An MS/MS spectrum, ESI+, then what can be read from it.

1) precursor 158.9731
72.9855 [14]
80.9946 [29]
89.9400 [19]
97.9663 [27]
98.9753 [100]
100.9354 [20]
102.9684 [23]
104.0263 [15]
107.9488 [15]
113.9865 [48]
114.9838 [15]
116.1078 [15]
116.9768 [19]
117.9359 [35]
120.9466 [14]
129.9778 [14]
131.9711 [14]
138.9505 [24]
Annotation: Neutral losses: CO2 to 114.9838. tR 0.6 min.

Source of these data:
Source: Penicillium solitum
MS platform: impact
Study design: Cheese-rind fungi were grown alone as monocultures on cheese curd agar and profiled by MS2 metabolomics. The design compares the metabolite profiles of different fungal species and strains, with a methanol blank run alongside.
Preparation in this study: Fungi grown alone on cheese curd agar; UPLC C18 gradient 10-100% acetonitrile over 12 min, held at 100% for 2 min; MS2 on qTOF (Bruker impact).
This injection: treatment: monoculture (no partner); medium: cheese curd agar; strain: 12
Study: Fungi IKproject pooledbiologicalreplicates MS2
